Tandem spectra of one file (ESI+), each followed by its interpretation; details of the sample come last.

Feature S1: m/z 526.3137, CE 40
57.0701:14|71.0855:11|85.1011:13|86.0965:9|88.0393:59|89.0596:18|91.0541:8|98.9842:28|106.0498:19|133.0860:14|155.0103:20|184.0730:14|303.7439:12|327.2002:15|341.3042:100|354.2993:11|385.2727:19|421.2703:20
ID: A weak lead: LPS 18:0, C24H48NO9P, [M+H]+. Eluted at 658 s.
Fragment ions: 57.0701 C4H9+ | 71.0855 C5H11+ | 85.1011 C6H13+ | 86.0965 C5H12N+ | 88.0393 C3H6NO2+ | 89.0596 C4H9O2+ | 91.0541 C7H7+ | 98.9842 H4O4P+ | 106.0498 C3H8NO3+ | 133.0860 C6H13O3+ | 155.0103 C3H8O5P+ | 341.3042 C21H41O3+ (loss of C3H8NO6P) | 354.2993 C21H40NO3+ (loss of C3H9O6P) | 385.2727 C18H42O6P+ (loss of C6H7NO3) | 421.2703 C21H42O6P+ (loss of C3H7NO3)

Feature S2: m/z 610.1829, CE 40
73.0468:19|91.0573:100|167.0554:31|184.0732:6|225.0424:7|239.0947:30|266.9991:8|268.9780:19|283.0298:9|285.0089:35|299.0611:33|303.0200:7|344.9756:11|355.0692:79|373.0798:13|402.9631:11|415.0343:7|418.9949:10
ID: Likely siloxane background ion. Eluted at 657 s.

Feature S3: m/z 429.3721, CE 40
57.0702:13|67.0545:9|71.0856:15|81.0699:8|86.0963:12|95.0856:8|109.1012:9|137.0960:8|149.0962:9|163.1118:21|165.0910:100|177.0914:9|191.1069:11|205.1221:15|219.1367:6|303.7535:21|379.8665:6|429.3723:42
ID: Low-mass fragments fit 163.1118 C11H15O+, 149.0962 C10H13O+, 137.0960 C9H13O+, 109.1012 C8H13+, 95.0856 C7H11+, 86.0963 C5H12N+, 81.0699 C6H9+, 71.0856 C5H11+, 67.0545 C5H7+, 57.0702 C4H9+. No confident formula. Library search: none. Eluted at 658 s.

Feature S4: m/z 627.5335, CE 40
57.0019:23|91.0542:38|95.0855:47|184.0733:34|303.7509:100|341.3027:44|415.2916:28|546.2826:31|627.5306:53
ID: Low-mass fragments fit 95.0855 C7H11+, 91.0542 C7H7+. Commonly read as 91.0542 (benzyl or tropylium), though other structures fit. No confident formula. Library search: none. Eluted at 662 s.

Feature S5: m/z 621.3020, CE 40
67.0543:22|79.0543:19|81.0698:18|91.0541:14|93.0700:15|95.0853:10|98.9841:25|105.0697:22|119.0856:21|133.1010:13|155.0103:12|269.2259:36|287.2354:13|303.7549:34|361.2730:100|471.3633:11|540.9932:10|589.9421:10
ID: Likely the lipid LPI 20:4 (C29H49O12P, [M+H]+). Eluted at 673 s.
Fragment ions: 67.0543 C5H7+ | 79.0543 C6H7+ | 81.0698 C6H9+ | 91.0541 C7H7+ | 93.0700 C7H9+ | 95.0853 C7H11+ | 98.9841 H4O4P+ | 105.0697 C8H9+ | 119.0856 C9H11+ | 133.1010 C10H13+ | 155.0103 C3H8O5P+ | 269.2259 C20H29+ | 361.2730 C23H37O3+

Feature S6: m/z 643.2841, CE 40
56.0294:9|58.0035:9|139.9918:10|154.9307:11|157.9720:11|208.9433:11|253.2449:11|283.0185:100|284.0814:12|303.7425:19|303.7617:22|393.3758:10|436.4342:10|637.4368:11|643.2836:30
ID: Likely the lipid LPI 20:4 (C29H49O12P, [M+Na]+). Another ion of the same compound would help confirm this. Eluted at 668 s.
Fragment ions: 283.0185 C6H13NaO9P+ | 643.2836 C29H49NaO12P+ precursor

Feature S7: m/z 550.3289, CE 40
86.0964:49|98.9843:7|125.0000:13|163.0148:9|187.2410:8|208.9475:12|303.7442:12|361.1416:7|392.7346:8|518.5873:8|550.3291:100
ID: Likely the lipid LPC 22:6 (C30H50NO7P, [M+H-H2O]+). Eluted at 670 s.
Fragment ions: 86.0964 C5H12N+ | 98.9843 H4O4P+ | 125.0000 C2H6O4P+ | 163.0148 C5H8O4P+ | 550.3291 C30H49NO6P+ precursor

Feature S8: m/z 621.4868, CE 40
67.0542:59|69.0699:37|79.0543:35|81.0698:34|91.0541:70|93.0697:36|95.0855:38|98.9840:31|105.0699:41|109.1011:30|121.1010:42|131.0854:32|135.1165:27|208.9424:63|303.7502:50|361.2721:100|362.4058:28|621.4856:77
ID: Low-mass fragments fit 135.1165 C10H15+, 131.0854 C10H11+, 121.1010 C9H13+, 109.1011 C8H13+, 105.0699 C8H9+, 95.0855 C7H11+, 93.0697 C7H9+, 91.0541 C7H7+, 81.0698 C6H9+, 79.0543 C6H7+, 69.0699 C5H9+, 67.0542 C5H7+. Commonly read as 91.0541 (benzyl or tropylium), though other structures fit. No confident formula. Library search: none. Eluted at 662 s.

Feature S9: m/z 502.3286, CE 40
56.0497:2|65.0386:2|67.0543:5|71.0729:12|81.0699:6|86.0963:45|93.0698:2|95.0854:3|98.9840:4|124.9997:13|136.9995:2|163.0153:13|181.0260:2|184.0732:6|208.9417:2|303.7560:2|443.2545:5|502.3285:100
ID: C26H49NO6P+; most likely C26H48NO6P as [M+H]+. No structure assigned. Eluted at 666 s.
Fragment ions: 56.0497 C3H6N+ | 67.0543 C5H7+ | 81.0699 C6H9+ | 86.0963 C5H12N+ | 95.0854 C7H11+ | 98.9840 H4O4P+ | 124.9997 C2H6O4P+ | 136.9995 C3H6O4P+ | 163.0153 C5H8O4P+ | 181.0260 C5H10O5P+ | 443.2545 C23H40O6P+ (loss of C3H9N) | 502.3285 C26H49NO6P+ precursor

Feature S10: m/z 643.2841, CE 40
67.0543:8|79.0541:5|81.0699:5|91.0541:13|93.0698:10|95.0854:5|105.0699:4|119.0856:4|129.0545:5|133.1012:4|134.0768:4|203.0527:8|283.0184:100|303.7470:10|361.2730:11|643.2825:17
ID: Likely the lipid LPI 20:4 (C29H49O12P, [M+Na]+). Eluted at 675 s.
Fragment ions: 67.0543 C5H7+ | 79.0541 C6H7+ | 81.0699 C6H9+ | 91.0541 C7H7+ | 93.0698 C7H9+ | 95.0854 C7H11+ | 105.0699 C8H9+ | 129.0545 C6H9O3+ | 133.1012 C10H13+ | 203.0527 C6H12NaO6+ | 283.0184 C6H13NaO9P+ | 361.2730 C23H37O3+ | 643.2825 C29H49NaO12P+ precursor

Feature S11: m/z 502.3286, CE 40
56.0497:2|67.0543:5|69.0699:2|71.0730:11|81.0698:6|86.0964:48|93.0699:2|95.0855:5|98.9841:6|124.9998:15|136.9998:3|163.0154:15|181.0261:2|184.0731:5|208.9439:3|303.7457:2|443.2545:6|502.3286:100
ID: C26H49NO6P+; most likely C26H48NO6P as [M+H]+. No structure assigned. Eluted at 672 s.
Fragment ions: 56.0497 C3H6N+ | 67.0543 C5H7+ | 81.0698 C6H9+ | 86.0964 C5H12N+ | 95.0855 C7H11+ | 98.9841 H4O4P+ | 124.9998 C2H6O4P+ | 136.9998 C3H6O4P+ | 163.0154 C5H8O4P+ | 443.2545 C23H40O6P+ (loss of C3H9N) | 502.3286 C26H49NO6P+ precursor

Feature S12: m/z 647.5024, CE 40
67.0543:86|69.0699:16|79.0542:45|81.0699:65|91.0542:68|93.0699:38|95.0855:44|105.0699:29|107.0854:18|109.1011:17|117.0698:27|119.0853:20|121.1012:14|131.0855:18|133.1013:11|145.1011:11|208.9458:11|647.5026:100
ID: C43H67O4+; most likely C43H68O5 as [M+H-H2O]+. No structure assigned. Eluted at 664 s.
Fragment ions: 67.0543 C5H7+ | 69.0699 C5H9+ | 79.0542 C6H7+ | 81.0699 C6H9+ | 91.0542 C7H7+ | 93.0699 C7H9+ | 95.0855 C7H11+ | 105.0699 C8H9+ | 107.0854 C8H11+ | 109.1011 C8H13+ | 117.0698 C9H9+ | 119.0853 C9H11+ | 121.1012 C9H13+ | 131.0855 C10H11+ | 133.1013 C10H13+ | 145.1011 C11H13+ | 647.5026 C43H67O4+ precursor

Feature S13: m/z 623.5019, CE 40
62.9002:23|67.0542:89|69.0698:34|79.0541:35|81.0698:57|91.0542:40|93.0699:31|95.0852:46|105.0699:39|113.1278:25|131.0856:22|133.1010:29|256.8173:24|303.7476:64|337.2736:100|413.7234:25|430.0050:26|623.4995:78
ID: Low-mass fragments fit 133.1010 C10H13+, 131.0856 C10H11+, 105.0699 C8H9+, 95.0852 C7H11+, 93.0699 C7H9+, 91.0542 C7H7+, 81.0698 C6H9+, 79.0541 C6H7+, 69.0698 C5H9+, 67.0542 C5H7+. Commonly read as 91.0542 (benzyl or tropylium), though other structures fit. No confident formula. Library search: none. Eluted at 673 s.

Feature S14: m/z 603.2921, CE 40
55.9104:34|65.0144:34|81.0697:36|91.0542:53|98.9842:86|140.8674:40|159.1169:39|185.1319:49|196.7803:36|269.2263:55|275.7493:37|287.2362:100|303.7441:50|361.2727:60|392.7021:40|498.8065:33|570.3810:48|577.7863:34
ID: Likely the lipid LPI 20:4 (C29H49O12P, [M+H-H2O]+). Eluted at 674 s.
Fragment ions: 81.0697 C6H9+ | 91.0542 C7H7+ | 98.9842 H4O4P+ | 159.1169 C12H15+ | 185.1319 C14H17+ | 269.2263 C20H29+ | 287.2362 C20H31O+ | 361.2727 C23H37O3+

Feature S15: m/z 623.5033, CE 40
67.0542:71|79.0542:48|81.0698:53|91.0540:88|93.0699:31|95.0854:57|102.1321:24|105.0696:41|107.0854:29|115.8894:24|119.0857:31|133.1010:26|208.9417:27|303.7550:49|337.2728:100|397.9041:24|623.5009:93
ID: Tentative formulas, best first: C41H67O4+, score 0.79. If C41H67O4+: main product ions: 337.2728 C21H37O3+, 133.1010 C10H13+, 119.0857 C9H11+, 107.0854 C8H11+, 105.0696 C8H9+, 95.0854 C7H11+, 93.0699 C7H9+, 91.0540 C7H7+, 81.0698 C6H9+, 79.0542 C6H7+, 67.0542 C5H7+. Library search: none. Eluted at 670 s.

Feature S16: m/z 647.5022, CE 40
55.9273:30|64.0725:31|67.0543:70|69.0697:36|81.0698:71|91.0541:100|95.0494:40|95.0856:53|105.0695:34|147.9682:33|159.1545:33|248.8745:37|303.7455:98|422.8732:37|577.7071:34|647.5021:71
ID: C43H67O4+; most likely C43H68O5 as [M+H-H2O]+. No structure assigned. This scan alone may not settle the call. Eluted at 671 s.
Fragment ions: 67.0543 C5H7+ | 69.0697 C5H9+ | 81.0698 C6H9+ | 91.0541 C7H7+ | 95.0494 C6H7O+ | 95.0856 C7H11+ | 105.0695 C8H9+ | 647.5021 C43H67O4+ precursor

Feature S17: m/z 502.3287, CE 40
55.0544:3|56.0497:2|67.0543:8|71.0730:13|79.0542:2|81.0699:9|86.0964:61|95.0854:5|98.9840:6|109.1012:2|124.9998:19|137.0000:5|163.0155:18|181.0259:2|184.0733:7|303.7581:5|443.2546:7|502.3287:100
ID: C26H49NO6P+; most likely C26H48NO6P as [M+H]+. No structure assigned. Eluted at 678 s.
Fragment ions: 55.0544 C4H7+ | 67.0543 C5H7+ | 81.0699 C6H9+ | 86.0964 C5H12N+ | 95.0854 C7H11+ | 98.9840 H4O4P+ | 124.9998 C2H6O4P+ | 137.0000 C3H6O4P+ | 163.0155 C5H8O4P+ | 443.2546 C23H40O6P+ (loss of C3H9N) | 502.3287 C26H49NO6P+ precursor

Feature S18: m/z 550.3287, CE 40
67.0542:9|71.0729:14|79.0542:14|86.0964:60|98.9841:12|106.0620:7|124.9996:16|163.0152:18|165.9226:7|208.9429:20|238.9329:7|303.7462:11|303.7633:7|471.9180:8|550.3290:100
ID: A weak lead: LPC 22:6, C30H50NO7P, [M+H-H2O]+. This scan alone may not settle the call. Eluted at 667 s.
Fragment ions: 67.0542 C5H7+ | 79.0542 C6H7+ | 86.0964 C5H12N+ | 98.9841 H4O4P+ | 124.9996 C2H6O4P+ | 163.0152 C5H8O4P+ | 550.3290 C30H49NO6P+ precursor

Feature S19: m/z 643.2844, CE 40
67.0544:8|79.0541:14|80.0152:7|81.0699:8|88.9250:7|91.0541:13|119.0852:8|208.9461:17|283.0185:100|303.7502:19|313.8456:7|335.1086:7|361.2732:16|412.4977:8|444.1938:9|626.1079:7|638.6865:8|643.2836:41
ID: A weak lead: LPI 20:4, C29H49O12P, [M+Na]+. Another ion of the same compound would help confirm this. Eluted at 663 s.
Fragment ions: 67.0544 C5H7+ | 79.0541 C6H7+ | 81.0699 C6H9+ | 91.0541 C7H7+ | 119.0852 C9H11+ | 208.9461 C2H3NaO8P+ | 283.0185 C6H13NaO9P+ | 361.2732 C23H37O3+ | 643.2836 C29H49NaO12P+ precursor

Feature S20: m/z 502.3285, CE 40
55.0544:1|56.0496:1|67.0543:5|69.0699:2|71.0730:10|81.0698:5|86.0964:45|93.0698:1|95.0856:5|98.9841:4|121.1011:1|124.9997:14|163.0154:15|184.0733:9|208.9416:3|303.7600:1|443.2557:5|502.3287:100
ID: C26H49NO6P+; most likely C26H48NO6P as [M+H]+. No structure assigned. Eluted at 675 s.
Fragment ions: 67.0543 C5H7+ | 81.0698 C6H9+ | 86.0964 C5H12N+ | 95.0856 C7H11+ | 98.9841 H4O4P+ | 124.9997 C2H6O4P+ | 163.0154 C5H8O4P+ | 443.2557 C23H40O6P+ (loss of C3H9N) | 502.3287 C26H49NO6P+ precursor

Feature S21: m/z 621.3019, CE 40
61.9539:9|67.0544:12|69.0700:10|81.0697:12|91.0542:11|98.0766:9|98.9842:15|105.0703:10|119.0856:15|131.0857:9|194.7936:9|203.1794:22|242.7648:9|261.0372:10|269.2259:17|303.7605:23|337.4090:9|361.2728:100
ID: Likely the lipid LPI 20:4 (C29H49O12P, [M+H]+). Eluted at 670 s.
Fragment ions: 67.0544 C5H7+ | 69.0700 C5H9+ | 81.0697 C6H9+ | 91.0542 C7H7+ | 98.9842 H4O4P+ | 105.0703 C8H9+ | 119.0856 C9H11+ | 131.0857 C10H11+ | 203.1794 C15H23+ | 261.0372 C6H14O9P+ | 269.2259 C20H29+ | 361.2728 C23H37O3+

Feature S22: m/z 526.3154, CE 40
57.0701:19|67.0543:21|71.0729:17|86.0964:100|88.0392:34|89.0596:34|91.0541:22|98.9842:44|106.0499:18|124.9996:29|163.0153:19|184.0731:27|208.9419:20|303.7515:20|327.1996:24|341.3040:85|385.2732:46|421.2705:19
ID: A weak lead: LPS 18:0, C24H48NO9P, [M+H]+. This scan alone may not settle the call. The spectrum may be mixed. Eluted at 662 s.
Fragment ions: 57.0701 C4H9+ | 67.0543 C5H7+ | 86.0964 C5H12N+ | 88.0392 C3H6NO2+ | 89.0596 C4H9O2+ | 91.0541 C7H7+ | 98.9842 H4O4P+ | 106.0499 C3H8NO3+ | 124.9996 C2H6O4P+ | 163.0153 C5H8O4P+ | 341.3040 C21H41O3+ (loss of C3H8NO6P) | 421.2705 C21H42O6P+ (loss of C3H7NO3)

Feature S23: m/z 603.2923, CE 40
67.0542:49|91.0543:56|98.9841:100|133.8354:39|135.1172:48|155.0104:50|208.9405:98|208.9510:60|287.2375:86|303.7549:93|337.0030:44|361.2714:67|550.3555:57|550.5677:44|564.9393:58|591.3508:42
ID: Ion formula probably C29H48O11P+. Another ion of the same compound would help confirm this. Some main peaks are unassigned, so the spectrum may be mixed. Eluted at 671 s.

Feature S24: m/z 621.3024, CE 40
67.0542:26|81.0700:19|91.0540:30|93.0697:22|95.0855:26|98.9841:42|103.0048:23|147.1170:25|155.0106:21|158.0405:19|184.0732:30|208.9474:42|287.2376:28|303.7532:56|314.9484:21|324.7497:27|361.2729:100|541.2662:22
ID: Likely the lipid LPI 20:4 (C29H49O12P, [M+H]+). Eluted at 664 s.
Fragment ions: 67.0542 C5H7+ | 81.0700 C6H9+ | 91.0540 C7H7+ | 93.0697 C7H9+ | 95.0855 C7H11+ | 98.9841 H4O4P+ | 147.1170 C11H15+ | 155.0106 C3H8O5P+ | 208.9474 C4H2O8P+ | 287.2376 C20H31O+ | 361.2729 C23H37O3+

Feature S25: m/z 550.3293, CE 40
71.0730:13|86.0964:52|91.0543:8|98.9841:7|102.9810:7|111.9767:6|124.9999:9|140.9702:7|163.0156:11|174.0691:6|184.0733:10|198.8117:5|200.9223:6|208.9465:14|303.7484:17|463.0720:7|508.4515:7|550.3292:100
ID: A weak lead: LPC 22:6, C30H50NO7P, [M+H-H2O]+. Eluted at 661 s.
Fragment ions: 86.0964 C5H12N+ | 91.0543 C7H7+ | 98.9841 H4O4P+ | 124.9999 C2H6O4P+ | 163.0156 C5H8O4P+ | 550.3292 C30H49NO6P+ precursor

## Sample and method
Sample origin: Homo sapiens
MS platform: Thermo Q Exactive HF-X Orbitrap
Treatment: beta-glucan
Method: reversed phase C18, positive mode
Material: monocytes (cultured cells)
This injection: chromatography: Reversed phase; ACQUITY UPLC BEH C18 (100 x 2.1mm,1.7um); sample source: Cultured cells
Data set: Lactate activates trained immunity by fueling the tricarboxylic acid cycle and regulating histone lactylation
